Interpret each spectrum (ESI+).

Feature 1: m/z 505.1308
137.060[2] C8H9O2+ / 150.055[25] / 168.066[7] / 177.015[6] C7H6NaO4+ / 177.054[15] C10H9O3+ / 181.049[2] C9H9O4+ / 192.039[45] C8H9NaO4+• / 193.047[8] C8H10NaO4+ / 220.034[2] / 291.083[7] / 335.073[6] C14H16NaO8+ / 474.113[2] / 475.115[2] / 505.131[100] C22H26NaO12+ precursor
Tentatively COc1cc(C(=O)OCC2OC(Oc3cc(OC)c(O)c(OC)c3)C(O)C(O)C2O)ccc1O or a related isomer (C22H26O12, [M+Na]+). Confidence 0.52. tR 2.9 min.

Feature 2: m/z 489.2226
121.028[21] C7H5O2+ / 137.059[16] C8H9O2+ / 145.028[15] C9H5O2+ / 150.055[100] C8H8NO2+ / 151.039[13] C8H7O3+ / 151.059[13] / 163.039[17] C9H7O3+ / 177.054[56] C10H9O3+ / 181.050[36] C9H9O4+ / 208.073[20] C11H12O4+• / 225.076[20] C11H13O5+ / 226.083[9] / 259.096[27] C15H15O4+ / 358.104[24] C19H18O7+•
C25H33N2O8+; most likely C25H32N2O8 as [M+H]+. No structure assigned. A better scan would help confirm this. Confidence 0.82. tR 2.9 min.
Structure candidates for C25H32N2O8 [M+H]+, most likely first: COc1cc(C=CC(=O)NCCCCN)ccc1OC(CO)C(=O)c1cc(OC)c(O)c(OC)c1 (in silico), p=14%; not listed, p=86%

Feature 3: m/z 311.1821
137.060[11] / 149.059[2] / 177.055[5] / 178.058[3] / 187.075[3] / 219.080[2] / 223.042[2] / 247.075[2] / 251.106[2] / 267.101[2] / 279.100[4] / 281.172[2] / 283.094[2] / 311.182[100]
Best ion formula, uncertain: C15H28NaO5+. A better scan would help confirm this. tR 2.9 min.

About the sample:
Source given for the study: C57BL/6N
MS platform: Q Exactive
Preparation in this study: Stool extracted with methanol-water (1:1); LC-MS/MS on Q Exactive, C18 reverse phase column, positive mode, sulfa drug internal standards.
This injection: method: C18 reverse phase, positive mode, Q Exactive; time: post stress; latitude and longitude as deposited: 42.06 N, 87.67 W; material: rodent bedding; extract: methanol-water (1:1)
Project: ONR Primary - Stool
Tags: sleep, GNPS, ONR, Stool, Metabolomics
